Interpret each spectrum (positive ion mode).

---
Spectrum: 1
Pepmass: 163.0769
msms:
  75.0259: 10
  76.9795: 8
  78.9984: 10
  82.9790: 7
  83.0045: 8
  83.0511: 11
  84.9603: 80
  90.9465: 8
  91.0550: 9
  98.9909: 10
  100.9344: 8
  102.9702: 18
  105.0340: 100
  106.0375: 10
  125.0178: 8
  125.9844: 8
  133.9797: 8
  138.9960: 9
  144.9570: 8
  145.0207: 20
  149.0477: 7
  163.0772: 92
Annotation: Tentative composition C10H11O2+. Possibly formed in the source. Retention 0.7 min.

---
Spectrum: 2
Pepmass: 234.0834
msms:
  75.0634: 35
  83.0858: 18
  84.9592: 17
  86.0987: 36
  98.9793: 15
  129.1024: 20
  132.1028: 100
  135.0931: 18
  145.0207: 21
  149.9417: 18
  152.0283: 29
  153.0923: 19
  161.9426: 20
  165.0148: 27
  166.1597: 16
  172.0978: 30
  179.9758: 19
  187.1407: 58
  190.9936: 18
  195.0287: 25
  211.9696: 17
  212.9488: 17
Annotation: Low-mass fragments fit 83.0858 C6H11+. Retention 1.6 min.

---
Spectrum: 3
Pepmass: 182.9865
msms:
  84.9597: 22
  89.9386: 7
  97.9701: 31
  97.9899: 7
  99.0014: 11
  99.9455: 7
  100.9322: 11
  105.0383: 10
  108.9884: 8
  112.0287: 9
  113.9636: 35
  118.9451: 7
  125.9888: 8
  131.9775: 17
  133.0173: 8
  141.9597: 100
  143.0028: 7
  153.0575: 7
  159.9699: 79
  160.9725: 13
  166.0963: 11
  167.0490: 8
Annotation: Reads as inorganic or metal-containing ion. A better scan would help confirm this. Confidence 0.74. Retention 2.0 min.

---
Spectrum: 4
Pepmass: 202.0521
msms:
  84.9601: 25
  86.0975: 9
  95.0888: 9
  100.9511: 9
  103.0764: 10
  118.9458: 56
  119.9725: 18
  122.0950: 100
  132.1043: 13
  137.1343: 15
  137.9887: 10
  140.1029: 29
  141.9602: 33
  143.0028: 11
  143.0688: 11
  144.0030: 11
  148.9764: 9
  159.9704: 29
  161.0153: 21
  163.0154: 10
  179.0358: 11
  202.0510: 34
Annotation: [M+Na]+ of C6H13NO3S; best candidate, uncertain: Cyclamate, O=S(=O)(O)NC1CCCCC1. Much of the strong signal is not assigned to this ion. Retention 2.2 min.

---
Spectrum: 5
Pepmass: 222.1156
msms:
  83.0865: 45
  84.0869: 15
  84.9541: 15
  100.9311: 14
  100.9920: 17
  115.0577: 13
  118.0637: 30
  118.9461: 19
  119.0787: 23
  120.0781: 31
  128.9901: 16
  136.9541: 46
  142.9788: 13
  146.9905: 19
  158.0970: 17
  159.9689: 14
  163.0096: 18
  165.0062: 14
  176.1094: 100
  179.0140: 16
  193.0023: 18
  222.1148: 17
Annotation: Precursor loses CH2O2 to 176.1094. Low-mass fragments fit 83.0865 C6H11+. Retention 2.2 min.

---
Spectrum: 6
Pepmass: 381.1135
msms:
  81.0323: 8
  122.0951: 100
  123.0795: 9
  123.0982: 8
  135.9382: 7
  135.9735: 10
  174.1013: 12
  189.9724: 15
  202.0494: 79  # C11H8NO3+
  204.0505: 19
  217.9717: 9
  220.0348: 9
  220.0651: 25  # C8H14NO4S+
  221.0582: 7  # C10H9N2O4+
  290.0587: 8
  297.9019: 8
  300.0430: 16  # C11H12N2O6S+•
  307.1617: 8
  312.0397: 8
  326.0395: 9
  343.1988: 9
  356.0638: 8
Annotation: Tentative composition C17H21N2O6S+. Confidence 0.58. Retention 2.3 min.

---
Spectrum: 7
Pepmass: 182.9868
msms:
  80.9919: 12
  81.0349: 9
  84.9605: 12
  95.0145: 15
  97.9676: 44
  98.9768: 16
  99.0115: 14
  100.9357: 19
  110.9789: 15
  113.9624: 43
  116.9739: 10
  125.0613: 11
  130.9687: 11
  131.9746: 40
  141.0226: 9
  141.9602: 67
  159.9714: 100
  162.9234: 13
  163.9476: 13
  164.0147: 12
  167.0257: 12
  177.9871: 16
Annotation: Reads as inorganic or metal-containing ion. A better scan would help confirm this. Confidence 0.70. Retention 2.4 min.

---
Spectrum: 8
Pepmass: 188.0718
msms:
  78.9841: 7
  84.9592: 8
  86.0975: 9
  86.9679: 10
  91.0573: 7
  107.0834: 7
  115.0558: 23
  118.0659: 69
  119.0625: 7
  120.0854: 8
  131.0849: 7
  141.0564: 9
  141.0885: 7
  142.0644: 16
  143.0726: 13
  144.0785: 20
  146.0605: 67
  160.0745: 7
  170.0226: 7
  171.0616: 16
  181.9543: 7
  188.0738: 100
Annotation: Precursor loses C2H2O to 146.0605. Formula candidates: C11H10NO2+, score 0.95. Assuming C11H10NO2+: assigned ions: 146.0605 C9H8NO+, 118.0659 C8H8N+, 115.0558 C9H7+. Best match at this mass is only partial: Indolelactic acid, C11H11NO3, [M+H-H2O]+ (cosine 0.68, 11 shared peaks). Retention 2.5 min.

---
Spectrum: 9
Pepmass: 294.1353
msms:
  84.0439: 12  # C4H6NO+
  86.0961: 90  # C5H12N+
  87.0318: 12
  88.0393: 10  # C3H6NO2+
  91.0539: 16  # C7H7+
  107.0486: 11  # C7H7O+
  120.0810: 45  # C8H10N+
  130.0641: 26
  132.0802: 24  # C9H10N+
  145.0751: 36
  164.0938: 15  # C6H14NO4+
  166.0878: 11  # C9H12NO2+
  174.0937: 24
  175.0937: 10
  180.0866: 10  # C6H14NO5+
  220.1013: 9
  248.1269: 69
  249.1287: 28
  256.1581: 15
  276.1221: 100
  277.1187: 33
  294.1327: 25  # C15H20NO5+ (precursor)
Annotation: Ion formula C15H20NO5+; adduct and structure open. Likely class: Carboxylic acids and derivatives. Confidence 0.99. Retention 2.6 min.

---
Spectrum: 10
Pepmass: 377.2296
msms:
  84.0809: 2
  86.0955: 4
  145.0745: 2
  164.1079: 13  # C10H14NO+
  166.1220: 7
  182.1198: 4  # C10H16NO2+
  196.1354: 2
  200.1288: 9  # C10H18NO3+
  201.1302: 2
  214.1445: 5  # C11H20NO3+
  231.1727: 5  # C11H23N2O3+
  277.1935: 2
  295.2027: 3
  321.1803: 11
  323.1988: 100  # C17H27N2O4+ (loss of 3 H2O)
  324.2005: 14
  339.1932: 8
  341.2094: 19  # C17H29N2O5+ (loss of 2 H2O)
  342.2105: 2
  357.2038: 4
  359.2180: 16  # C17H31N2O6+ (loss of H2O)
  377.2294: 3  # C17H33N2O7+ (precursor)
Annotation: Likely formula C17H32N2O7 ([M+H]+, ion C17H33N2O7+). Confidence 0.81. Retention 2.7 min.

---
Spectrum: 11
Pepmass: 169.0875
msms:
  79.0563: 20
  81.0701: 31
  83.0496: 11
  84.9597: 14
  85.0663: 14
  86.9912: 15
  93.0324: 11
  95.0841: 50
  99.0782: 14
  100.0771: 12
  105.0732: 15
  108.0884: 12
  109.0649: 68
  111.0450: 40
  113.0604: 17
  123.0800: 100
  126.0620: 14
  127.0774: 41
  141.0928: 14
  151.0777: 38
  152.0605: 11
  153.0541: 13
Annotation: Precursor loses NH3 to 152.0605, H2O to 151.0777, CO to 141.0928, C2H2O to 127.0774. Low-mass fragments fit 141.0928 C8H13O2+, 100.0771 C5H10NO+, 85.0663 C5H9O+, 81.0701 C6H9+. Retention 2.8 min.

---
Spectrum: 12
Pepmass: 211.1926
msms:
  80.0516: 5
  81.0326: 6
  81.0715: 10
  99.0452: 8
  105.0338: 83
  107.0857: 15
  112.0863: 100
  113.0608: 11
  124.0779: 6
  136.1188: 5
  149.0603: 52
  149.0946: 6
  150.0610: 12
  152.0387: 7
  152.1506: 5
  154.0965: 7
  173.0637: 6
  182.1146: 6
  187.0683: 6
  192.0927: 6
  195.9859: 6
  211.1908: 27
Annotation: No confident match or formula. Retention 2.9 min.

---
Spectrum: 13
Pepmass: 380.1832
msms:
  149.0587: 7
  150.0664: 18  # C7H8N3O+
  248.1412: 100  # C13H18N3O2+ from *n1ccc2ncc(CC(=O)CCCCC)n2c1=O
  249.1438: 15
  250.1486: 2
Annotation: [M+H]+ of C18H25N3O6, probably CCCCCC(=O)Cc1cnc2ccn(C3OC(CO)C(O)C3O)c(=O)n12. Likely class: Pyrimidine nucleosides. Confidence 0.76. Retention 3.0 min.
Structure candidates for C18H25N3O6 [M+H]+, most likely first: CCCCCC(=O)Cc1cnc2ccn(C3OC(CO)C(O)C3O)c(=O)n12 (76%) | none of these (24%)

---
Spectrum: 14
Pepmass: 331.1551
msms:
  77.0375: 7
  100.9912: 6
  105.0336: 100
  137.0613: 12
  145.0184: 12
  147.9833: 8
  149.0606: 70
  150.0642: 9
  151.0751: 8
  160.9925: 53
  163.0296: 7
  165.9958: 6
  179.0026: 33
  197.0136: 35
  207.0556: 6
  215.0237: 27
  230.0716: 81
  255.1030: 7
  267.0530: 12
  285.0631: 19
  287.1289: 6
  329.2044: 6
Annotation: Likely formula C19H22O5 ([M+H]+, ion C19H23O5+). Retention 3.1 min.

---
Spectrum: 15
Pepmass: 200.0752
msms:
  78.0471: 5
  91.0553: 51  # C7H7+
  92.0612: 9
  95.0517: 5
  105.0345: 5  # C7H5O+ (loss of C2H9NOS)
  106.0409: 9
  107.0454: 4
  109.0663: 7  # C7H9O+ (loss of C2H5NOS)
  115.0250: 4
  119.0613: 19
  119.0872: 4  # C9H11+ (loss of H3NO2S)
  124.9885: 4
  125.0624: 6
  141.0536: 6
  150.9769: 5
  155.0162: 100  # C7H7O2S+ (loss of C2H7N)
  155.1382: 4
  156.0220: 7
  157.0175: 7
  158.0100: 4
  171.0092: 5
  200.0755: 36  # C9H14NO2S+ (precursor)
Annotation: Ion formula C9H14NO2S+; adduct and structure open. Likely class: Benzene and substituted derivatives. A better scan would help confirm this. Confidence 0.98. Retention 3.4 min.

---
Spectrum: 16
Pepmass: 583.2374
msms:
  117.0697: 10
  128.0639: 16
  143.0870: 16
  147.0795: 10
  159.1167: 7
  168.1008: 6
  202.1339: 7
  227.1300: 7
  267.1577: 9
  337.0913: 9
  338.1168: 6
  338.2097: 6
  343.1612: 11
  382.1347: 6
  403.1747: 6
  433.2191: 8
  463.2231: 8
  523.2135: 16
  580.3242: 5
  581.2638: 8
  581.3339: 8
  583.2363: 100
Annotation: Precursor loses C6H12O6 to 403.1747. Low-mass fragments fit 143.0870 C11H11+. Retention 3.8 min.

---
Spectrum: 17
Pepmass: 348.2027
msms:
  94.0661: 9  # C6H8N+
  97.1031: 8
  100.9921: 11
  101.0555: 10
  113.0596: 100  # C6H9O2+
  129.0937: 10
  135.0231: 10
  143.0009: 15
  149.0640: 10
  149.0934: 9
  165.0894: 9
  165.1249: 13
  189.1154: 14  # C12H15NO+•
  227.0595: 11
  231.1278: 8
  237.0359: 10
  247.0522: 9
  275.0049: 9
  283.9218: 9
  319.1886: 11
  331.2004: 11
  346.2101: 24
Annotation: Tentative composition C16H30NO7+. Confidence 0.58. Retention 4.0 min.
Structure candidates for C16H26O7 [M+NH4]+, most likely first: Tetraethylene glycol dimethacrylate, C=C(C)C(=O)OCCOCCOCCOCCOC(=O)C(=C)C (30%) | none of these (70%)

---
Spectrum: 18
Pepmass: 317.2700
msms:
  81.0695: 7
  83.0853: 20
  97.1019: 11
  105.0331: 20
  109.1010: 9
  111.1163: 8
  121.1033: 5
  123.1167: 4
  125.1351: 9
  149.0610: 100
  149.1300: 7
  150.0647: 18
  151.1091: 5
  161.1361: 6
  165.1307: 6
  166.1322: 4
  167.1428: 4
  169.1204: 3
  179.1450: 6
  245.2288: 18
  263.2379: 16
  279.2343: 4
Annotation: Ion formula C18H37O4+; adduct and structure open. Retention 4.3 min.

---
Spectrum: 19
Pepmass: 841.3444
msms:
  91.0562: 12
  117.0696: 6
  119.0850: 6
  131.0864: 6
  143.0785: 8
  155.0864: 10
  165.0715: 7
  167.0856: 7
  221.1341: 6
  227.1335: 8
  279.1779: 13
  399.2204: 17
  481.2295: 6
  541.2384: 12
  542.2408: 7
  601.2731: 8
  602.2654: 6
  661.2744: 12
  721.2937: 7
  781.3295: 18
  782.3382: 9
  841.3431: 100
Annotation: Precursor loses C2H4O2 to 781.3295. Low-mass fragments fit 155.0864 C12H11+, 131.0864 C10H11+. Retention 4.4 min.

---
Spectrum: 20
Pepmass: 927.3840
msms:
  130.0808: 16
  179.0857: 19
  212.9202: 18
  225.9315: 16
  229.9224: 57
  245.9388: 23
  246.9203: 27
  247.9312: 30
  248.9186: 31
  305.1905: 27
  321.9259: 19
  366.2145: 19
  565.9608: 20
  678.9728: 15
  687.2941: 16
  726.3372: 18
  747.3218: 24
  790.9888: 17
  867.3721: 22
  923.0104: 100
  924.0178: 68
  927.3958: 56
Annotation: Precursor loses C6H12O6 to 747.3218. Retention 4.5 min.

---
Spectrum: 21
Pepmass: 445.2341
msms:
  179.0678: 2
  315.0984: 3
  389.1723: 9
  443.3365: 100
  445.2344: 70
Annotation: Tentative composition C20H39NaO7P+. Much of the strong signal is not assigned to this ion. Retention 6.2 min.

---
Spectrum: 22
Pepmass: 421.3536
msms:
  85.1017: 35  # C6H13+
  89.0597: 95
  90.0619: 9
  99.1169: 7  # C7H15+
  113.1340: 13  # C8H17+
  127.1515: 5
  133.0874: 82
  134.0912: 7
  134.9860: 19
  151.0979: 12  # C6H15O4+
  152.9949: 28
  162.9804: 9
  177.1125: 21
  180.9903: 100
  183.2084: 5
  195.1239: 15  # C8H19O5+
  199.0008: 10
  237.0537: 15
  239.1504: 48  # C10H23O6+
  240.1528: 11
  255.0633: 8
  311.1256: 17
Annotation: Likely formula C23H48O6 ([M+H]+, ion C23H49O6+). Likely class: Organooxygen compounds. Confidence 0.91. Retention 6.3 min.
Structure candidates for C23H48O6 [M+H]+, most likely first: 2-[2-[2-[2-(2-tridecoxyethoxy)ethoxy]ethoxy]ethoxy]ethanol, CCCCCCCCCCCCCOCCOCCOCCOCCOCCO (26%) | none of these (74%)

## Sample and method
Organism: Homo sapiens
Instrument: maXis
Study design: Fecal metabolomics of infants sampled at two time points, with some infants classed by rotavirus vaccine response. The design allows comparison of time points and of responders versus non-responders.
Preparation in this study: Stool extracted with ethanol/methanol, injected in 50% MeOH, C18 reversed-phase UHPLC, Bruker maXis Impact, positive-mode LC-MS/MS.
Extract: ethanol extraction
Recent antibiotic use: <1 month
Material: stool
Title: CMI - UVA Fecal Metabolomics 10.11.2018
Keywords: CMI, GNPS, Fecal, Metabolomics
Repository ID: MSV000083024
